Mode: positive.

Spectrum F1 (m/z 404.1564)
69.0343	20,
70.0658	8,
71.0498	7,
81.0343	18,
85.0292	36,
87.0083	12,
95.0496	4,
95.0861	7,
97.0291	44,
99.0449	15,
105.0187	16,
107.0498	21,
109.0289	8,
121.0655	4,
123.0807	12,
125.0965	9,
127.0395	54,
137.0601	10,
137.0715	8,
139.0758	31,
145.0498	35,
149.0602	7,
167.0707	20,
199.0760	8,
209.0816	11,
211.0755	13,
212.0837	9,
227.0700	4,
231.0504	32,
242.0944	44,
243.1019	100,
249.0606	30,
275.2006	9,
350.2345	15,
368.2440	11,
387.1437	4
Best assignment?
Fragments with one fitting formula: 137.0715 C7H9N2O+, 127.0395 C6H7O3+, 125.0965 C8H13O+, 123.0807 C8H11O+, 109.0289 C6H5O2+, 107.0498 C7H7O+, 105.0187 C3H5O4+, 99.0449 C5H7O2+, 97.0291 C5H5O2+, 95.0861 C7H11+, 87.0083 C3H3O3+, 85.0292 C4H5O2+, 81.0343 C5H5O+, 71.0498 C4H7O+, 70.0658 C4H8N+. No formula scored well. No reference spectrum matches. Observed at 10.0 min.

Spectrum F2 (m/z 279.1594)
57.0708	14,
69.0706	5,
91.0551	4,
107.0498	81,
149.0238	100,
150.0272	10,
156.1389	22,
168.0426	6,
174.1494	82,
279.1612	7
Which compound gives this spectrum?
C16H23O4+; most likely C16H22O4 as [M+H]+. No structure assigned. Class: Benzene and substituted derivatives. Observed at 10.0 min.
Peak assignments: 279.1612 = C16H23O4+ precursor | 149.0238 = C8H5O3+ | 107.0498 = C7H7O+ | 91.0551 = C7H7+ | 69.0706 = C5H9+ | 57.0708 = C4H9+
Possible structures for C16H22O4 [M+H]+ (probability): Dibutyl phthalate, CCCCOC(=O)c1ccccc1C(=O)OCCCC: 0.25 | Octyl hydrogen phthalate, CCCCCCCCOC(=O)c1ccccc1C(=O)O: 0.06 | Diisobutyl phthalate, CC(C)COC(=O)c1ccccc1C(=O)OCC(C)C: 0.04 | something else: 0.65

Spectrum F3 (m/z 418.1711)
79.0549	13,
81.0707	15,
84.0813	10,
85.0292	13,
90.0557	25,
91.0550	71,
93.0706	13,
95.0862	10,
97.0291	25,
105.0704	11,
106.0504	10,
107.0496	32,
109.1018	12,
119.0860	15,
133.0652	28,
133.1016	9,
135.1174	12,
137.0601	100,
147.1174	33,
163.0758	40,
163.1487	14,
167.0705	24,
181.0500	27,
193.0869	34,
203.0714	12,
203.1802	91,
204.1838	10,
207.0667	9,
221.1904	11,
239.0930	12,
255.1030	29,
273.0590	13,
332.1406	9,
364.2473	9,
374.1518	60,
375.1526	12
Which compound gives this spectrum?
Best ion formula, uncertain: C18H28NO10+. This spectrum alone may not be enough to confirm it. Observed at 10.1 min.
Peak assignments: 255.1030 = C16H15O3+ | 239.0930 = C12H15O5+ | 221.1904 = C15H25O+ | 207.0667 = C11H11O4+ | 203.1802 = C15H23+ | 203.0714 = C12H11O3+ | 193.0869 = C11H13O3+ | 181.0500 = C9H9O4+ | 167.0705 = C9H11O3+ | 163.1487 = C12H19+ | 163.0758 = C10H11O2+ | 147.1174 = C11H15+ | 137.0601 = C8H9O2+ | 135.1174 = C10H15+ | 133.1016 = C10H13+ | 133.0652 = C9H9O+ | 119.0860 = C9H11+ | 109.1018 = C8H13+ | 107.0496 = C7H7O+ | 106.0504 = C3H8NO3+ | 105.0704 = C8H9+ | 97.0291 = C5H5O2+ | 95.0862 = C7H11+ | 93.0706 = C7H9+ | 91.0550 = C7H7+ | 90.0557 = C3H8NO2+ | 85.0292 = C4H5O2+ | 84.0813 = C5H10N+ | 81.0707 = C6H9+ | 79.0549 = C6H7+

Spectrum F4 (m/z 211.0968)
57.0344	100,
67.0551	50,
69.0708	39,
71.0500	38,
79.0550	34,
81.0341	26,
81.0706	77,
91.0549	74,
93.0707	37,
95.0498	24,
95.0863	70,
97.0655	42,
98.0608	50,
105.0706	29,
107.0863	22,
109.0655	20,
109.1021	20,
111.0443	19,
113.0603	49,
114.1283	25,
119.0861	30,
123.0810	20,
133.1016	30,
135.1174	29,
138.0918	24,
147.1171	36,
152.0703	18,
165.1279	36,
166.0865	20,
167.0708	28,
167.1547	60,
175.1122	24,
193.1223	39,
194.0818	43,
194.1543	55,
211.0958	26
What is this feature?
C11H15O4+; most likely C11H14O4 as [M+H]+. No structure assigned. Observed at 10.2 min.
Peak assignments: 211.0958 = C11H15O4+ precursor | 167.0708 = C9H11O3+ (loss of C2H4O) | 133.1016 = C10H13+ (loss of CH2O4) | 123.0810 = C8H11O+ (loss of C3H4O3) | 119.0861 = C9H11+ (loss of C2H4O4) | 113.0603 = C6H9O2+ (loss of C5H6O2) | 111.0443 = C6H7O2+ | 109.1021 = C8H13+ | 109.0655 = C7H9O+ | 107.0863 = C8H11+ | 105.0706 = C8H9+ | 97.0655 = C6H9O+ | 95.0863 = C7H11+ | 95.0498 = C6H7O+ | 93.0707 = C7H9+ | 91.0549 = C7H7+ | 81.0706 = C6H9+ | 81.0341 = C5H5O+ | 79.0550 = C6H7+ | 71.0500 = C4H7O+ | 69.0708 = C5H9+ | 67.0551 = C5H7+ | 57.0344 = C3H5O+

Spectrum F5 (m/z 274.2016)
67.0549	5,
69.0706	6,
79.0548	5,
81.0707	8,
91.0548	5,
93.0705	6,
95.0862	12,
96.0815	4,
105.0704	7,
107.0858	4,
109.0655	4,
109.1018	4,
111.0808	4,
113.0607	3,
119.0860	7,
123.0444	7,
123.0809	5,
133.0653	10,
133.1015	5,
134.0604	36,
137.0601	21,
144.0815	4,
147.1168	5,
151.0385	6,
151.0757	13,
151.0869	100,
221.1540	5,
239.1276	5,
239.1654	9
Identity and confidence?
Best ion formula, uncertain: C14H28NO4+. Another ion of the same compound would help confirm this. Much of the strong signal is not assigned to this ion. Observed at 10.2 min.

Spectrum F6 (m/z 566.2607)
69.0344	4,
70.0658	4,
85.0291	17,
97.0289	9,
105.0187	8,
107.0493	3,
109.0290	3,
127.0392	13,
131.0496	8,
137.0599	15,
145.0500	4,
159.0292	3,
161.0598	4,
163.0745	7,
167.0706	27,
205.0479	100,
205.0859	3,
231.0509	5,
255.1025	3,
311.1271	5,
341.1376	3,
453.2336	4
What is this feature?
Fragments with one fitting formula: 127.0392 C6H7O3+, 105.0187 C3H5O4+, 97.0289 C5H5O2+, 85.0291 C4H5O2+. No formula scored well. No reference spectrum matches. Observed at 10.4 min.

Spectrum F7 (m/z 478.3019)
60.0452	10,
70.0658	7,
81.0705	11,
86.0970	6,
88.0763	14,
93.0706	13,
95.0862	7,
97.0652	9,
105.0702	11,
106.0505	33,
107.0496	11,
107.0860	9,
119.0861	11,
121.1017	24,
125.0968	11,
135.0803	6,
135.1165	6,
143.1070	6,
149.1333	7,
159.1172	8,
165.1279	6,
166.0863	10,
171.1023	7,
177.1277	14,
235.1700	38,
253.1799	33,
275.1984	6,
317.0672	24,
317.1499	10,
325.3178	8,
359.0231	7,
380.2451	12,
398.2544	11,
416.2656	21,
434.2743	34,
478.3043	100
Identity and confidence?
Best ion formula, uncertain: C23H44NO9+. This spectrum alone may not be enough to confirm it. Observed at 10.4 min.
Peak assignments: 478.3043 = C23H44NO9+ precursor | 416.2656 = C21H38NO7+ (loss of C2H6O2) | 380.2451 = C21H34NO5+ (loss of C2H10O4) | 235.1700 = C15H23O2+ | 177.1277 = C12H17O+ | 171.1023 = C9H15O3+ | 166.0863 = C9H12NO2+ | 165.1279 = C11H17O+ | 159.1172 = C12H15+ | 149.1333 = C11H17+ | 143.1070 = C8H15O2+ | 135.0803 = C9H11O+ | 125.0968 = C8H13O+ | 121.1017 = C9H13+ | 119.0861 = C9H11+ | 107.0860 = C8H11+ | 107.0496 = C7H7O+ | 106.0505 = C3H8NO3+ | 105.0702 = C8H9+ | 97.0652 = C6H9O+ | 95.0862 = C7H11+ | 93.0706 = C7H9+ | 88.0763 = C4H10NO+ | 86.0970 = C5H12N+ | 81.0705 = C6H9+ | 70.0658 = C4H8N+ | 60.0452 = C2H6NO+

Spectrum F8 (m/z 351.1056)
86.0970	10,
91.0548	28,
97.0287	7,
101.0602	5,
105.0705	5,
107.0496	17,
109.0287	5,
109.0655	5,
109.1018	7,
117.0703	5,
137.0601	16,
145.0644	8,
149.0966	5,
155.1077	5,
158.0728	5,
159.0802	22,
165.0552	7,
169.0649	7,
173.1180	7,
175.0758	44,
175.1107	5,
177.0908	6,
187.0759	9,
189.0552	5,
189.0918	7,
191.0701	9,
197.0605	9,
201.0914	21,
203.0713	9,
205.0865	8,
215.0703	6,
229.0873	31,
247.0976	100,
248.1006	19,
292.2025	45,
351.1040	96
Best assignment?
Fragments with one fitting formula: 173.1180 C9H17O3+, 155.1077 C9H15O2+, 109.1018 C8H13+, 107.0496 C7H7O+, 101.0602 C5H9O2+, 97.0287 C5H5O2+, 91.0548 C7H7+, 86.0970 C5H12N+. Often a marker: 91.0548 (benzyl or tropylium); isomers are possible. No formula scored well. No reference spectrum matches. Observed at 10.4 min.

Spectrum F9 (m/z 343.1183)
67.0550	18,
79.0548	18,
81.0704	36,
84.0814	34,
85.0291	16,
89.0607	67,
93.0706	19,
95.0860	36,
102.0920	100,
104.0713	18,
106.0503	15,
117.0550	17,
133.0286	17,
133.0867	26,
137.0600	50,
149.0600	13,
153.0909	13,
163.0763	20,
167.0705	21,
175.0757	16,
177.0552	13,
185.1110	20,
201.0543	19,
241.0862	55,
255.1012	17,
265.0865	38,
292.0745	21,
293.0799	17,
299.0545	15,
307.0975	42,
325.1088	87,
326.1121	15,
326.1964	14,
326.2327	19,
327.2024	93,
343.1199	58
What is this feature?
Losses from the precursor: H2O to 325.1088, 2 H2O to 307.0975. Fragments with one fitting formula: 133.0867 C6H13O3+, 117.0550 C5H9O3+, 106.0503 C3H8NO3+, 104.0713 C4H10NO2+, 102.0920 C5H12NO+, 95.0860 C7H11+, 93.0706 C7H9+, 85.0291 C4H5O2+, 84.0814 C5H10N+, 81.0704 C6H9+, 79.0548 C6H7+, 67.0550 C5H7+. Often a marker: 133.0867 (polyethylene glycol unit), 84.0814 (lysine or pipecolate immonium); isomers are possible. No formula scored well. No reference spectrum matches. Observed at 10.4 min.

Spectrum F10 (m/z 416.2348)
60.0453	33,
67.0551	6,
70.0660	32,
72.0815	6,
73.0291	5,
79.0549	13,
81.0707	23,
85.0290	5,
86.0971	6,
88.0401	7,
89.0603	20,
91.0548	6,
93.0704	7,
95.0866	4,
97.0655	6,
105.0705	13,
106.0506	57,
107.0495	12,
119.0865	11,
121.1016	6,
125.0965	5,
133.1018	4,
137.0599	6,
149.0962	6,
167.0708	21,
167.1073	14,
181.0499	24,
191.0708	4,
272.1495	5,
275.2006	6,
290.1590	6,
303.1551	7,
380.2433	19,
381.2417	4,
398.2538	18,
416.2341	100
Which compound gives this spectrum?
Fragments with one fitting formula: 133.1018 C10H13+, 125.0965 C8H13O+, 121.1016 C9H13+, 119.0865 C9H11+, 107.0495 C7H7O+, 106.0506 C3H8NO3+, 105.0705 C8H9+, 97.0655 C6H9O+, 93.0704 C7H9+, 91.0548 C7H7+, 89.0603 C4H9O2+, 88.0401 C3H6NO2+, 86.0971 C5H12N+, 85.0290 C4H5O2+, 81.0707 C6H9+, 79.0549 C6H7+, 73.0291 C3H5O2+, 72.0815 C4H10N+. Often a marker: 89.0603 (polyethylene glycol unit); isomers are possible. No formula scored well. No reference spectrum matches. Observed at 10.4 min.

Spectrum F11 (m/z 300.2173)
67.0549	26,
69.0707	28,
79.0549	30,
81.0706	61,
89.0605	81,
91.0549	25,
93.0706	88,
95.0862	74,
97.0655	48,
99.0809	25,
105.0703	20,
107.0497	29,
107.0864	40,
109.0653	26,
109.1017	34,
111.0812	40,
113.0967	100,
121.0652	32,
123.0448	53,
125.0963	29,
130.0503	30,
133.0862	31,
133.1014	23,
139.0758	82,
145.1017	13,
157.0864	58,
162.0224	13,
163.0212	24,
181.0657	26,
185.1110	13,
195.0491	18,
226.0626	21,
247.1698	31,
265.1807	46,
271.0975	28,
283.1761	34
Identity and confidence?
Best ion formula, uncertain: C16H30NO4+. Observed at 10.4 min.
Peak assignments: 265.1807 = C16H25O3+ (loss of H2O + NH3) | 247.1698 = C16H23O2+ (loss of 2 H2O + NH3) | 157.0864 = C8H13O3+ | 145.1017 = C11H13+ | 139.0758 = C8H11O2+ | 133.1014 = C10H13+ | 130.0503 = C5H8NO3+ | 125.0963 = C8H13O+ | 123.0448 = C7H7O2+ | 121.0652 = C8H9O+ | 113.0967 = C7H13O+ | 111.0812 = C7H11O+ | 109.1017 = C8H13+ | 109.0653 = C7H9O+ | 107.0864 = C8H11+ | 107.0497 = C7H7O+ | 105.0703 = C8H9+ | 99.0809 = C6H11O+ | 97.0655 = C6H9O+ | 95.0862 = C7H11+ | 93.0706 = C7H9+ | 91.0549 = C7H7+ | 81.0706 = C6H9+ | 79.0549 = C6H7+ | 69.0707 = C5H9+ | 67.0549 = C5H7+

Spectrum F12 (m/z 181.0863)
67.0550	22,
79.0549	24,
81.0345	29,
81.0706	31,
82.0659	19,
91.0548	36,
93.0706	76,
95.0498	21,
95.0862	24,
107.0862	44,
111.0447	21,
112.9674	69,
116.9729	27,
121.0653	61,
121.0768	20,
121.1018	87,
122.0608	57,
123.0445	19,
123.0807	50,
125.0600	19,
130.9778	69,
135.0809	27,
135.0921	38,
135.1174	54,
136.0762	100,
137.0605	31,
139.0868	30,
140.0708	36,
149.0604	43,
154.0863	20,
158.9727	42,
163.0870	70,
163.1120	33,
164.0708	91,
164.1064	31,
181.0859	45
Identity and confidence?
Ion formula C10H13O3+; adduct and structure open. Observed at 10.5 min.

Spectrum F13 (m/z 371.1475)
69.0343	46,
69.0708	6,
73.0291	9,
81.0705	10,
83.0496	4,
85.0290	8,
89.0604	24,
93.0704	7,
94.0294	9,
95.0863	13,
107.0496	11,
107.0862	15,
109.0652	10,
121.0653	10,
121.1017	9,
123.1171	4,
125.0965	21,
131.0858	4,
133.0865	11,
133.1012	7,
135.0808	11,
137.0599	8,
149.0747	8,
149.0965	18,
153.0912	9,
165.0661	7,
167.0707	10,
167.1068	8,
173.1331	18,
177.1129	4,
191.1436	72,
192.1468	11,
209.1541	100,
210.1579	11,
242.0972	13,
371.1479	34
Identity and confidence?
Fragments with one fitting formula: 173.1331 C13H17+, 149.0965 C10H13O+, 135.0808 C9H11O+, 133.0865 C6H13O3+, 125.0965 C8H13O+, 121.1017 C9H13+, 121.0653 C8H9O+, 109.0652 C7H9O+, 107.0862 C8H11+, 107.0496 C7H7O+, 95.0863 C7H11+, 94.0294 C5H4NO+, 93.0704 C7H9+, 89.0604 C4H9O2+, 85.0290 C4H5O2+, 81.0705 C6H9+, 73.0291 C3H5O2+, 69.0343 C4H5O+. Often a marker: 89.0604 (polyethylene glycol unit); isomers are possible. Tentative formulas, best first: C14H28O9P+ 0.48; C19H24NaO6+ 0.11. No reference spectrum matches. Observed at 10.6 min.

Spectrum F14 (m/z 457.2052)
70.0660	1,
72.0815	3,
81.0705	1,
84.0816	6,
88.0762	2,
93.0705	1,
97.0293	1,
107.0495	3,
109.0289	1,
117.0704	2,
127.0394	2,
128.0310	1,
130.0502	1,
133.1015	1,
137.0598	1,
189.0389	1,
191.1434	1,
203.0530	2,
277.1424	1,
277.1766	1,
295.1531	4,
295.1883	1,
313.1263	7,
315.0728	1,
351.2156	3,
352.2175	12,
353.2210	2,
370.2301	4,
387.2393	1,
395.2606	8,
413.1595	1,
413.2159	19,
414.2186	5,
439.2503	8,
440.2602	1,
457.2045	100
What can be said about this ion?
Losses from the precursor: CO2 to 413.2159, C6H10O5 to 295.1531. Fragments with one fitting formula: 127.0394 C6H7O3+, 117.0704 C9H9+, 107.0495 C7H7O+, 88.0762 C4H10NO+, 84.0816 C5H10N+, 72.0815 C4H10N+. Often a marker: 84.0816 (lysine or pipecolate immonium); isomers are possible. No formula scored well. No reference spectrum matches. Observed at 10.6 min.

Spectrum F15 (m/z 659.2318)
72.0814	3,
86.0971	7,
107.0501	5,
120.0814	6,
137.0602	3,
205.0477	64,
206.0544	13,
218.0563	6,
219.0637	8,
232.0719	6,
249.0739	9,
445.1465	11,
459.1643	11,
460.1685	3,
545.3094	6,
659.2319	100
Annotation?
Fragments with one fitting formula: 120.0814 C8H10N+, 107.0501 C7H7O+, 86.0971 C5H12N+. No formula scored well. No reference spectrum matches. Observed at 10.7 min.

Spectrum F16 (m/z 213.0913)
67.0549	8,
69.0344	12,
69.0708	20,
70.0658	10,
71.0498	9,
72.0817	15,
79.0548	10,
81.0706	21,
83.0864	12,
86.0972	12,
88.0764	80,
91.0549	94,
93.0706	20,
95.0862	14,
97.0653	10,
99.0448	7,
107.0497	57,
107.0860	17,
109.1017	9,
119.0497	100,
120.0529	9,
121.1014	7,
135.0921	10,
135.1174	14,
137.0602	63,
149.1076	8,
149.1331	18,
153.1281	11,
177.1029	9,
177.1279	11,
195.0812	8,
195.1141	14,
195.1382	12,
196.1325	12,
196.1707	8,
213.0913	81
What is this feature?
The ion at 107.0497 would be the monomer if this is a proton-bound dimer. Fragments with one fitting formula: 149.1076 C9H13N2+, 135.1174 C10H15+, 135.0921 C8H11N2+, 107.0860 C8H11+, 107.0497 C7H7O+, 99.0448 C5H7O2+, 93.0706 C7H9+, 91.0549 C7H7+, 88.0764 C4H10NO+, 86.0972 C5H12N+, 83.0864 C6H11+, 81.0706 C6H9+, 79.0548 C6H7+, 70.0658 C4H8N+, 67.0549 C5H7+. Often a marker: 91.0549 (benzyl or tropylium); isomers are possible. No formula scored well. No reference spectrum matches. Observed at 10.7 min.

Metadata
Sample origin: Cyrtopodium glutiniferum
Acquired on: Q Exactive Plus
Study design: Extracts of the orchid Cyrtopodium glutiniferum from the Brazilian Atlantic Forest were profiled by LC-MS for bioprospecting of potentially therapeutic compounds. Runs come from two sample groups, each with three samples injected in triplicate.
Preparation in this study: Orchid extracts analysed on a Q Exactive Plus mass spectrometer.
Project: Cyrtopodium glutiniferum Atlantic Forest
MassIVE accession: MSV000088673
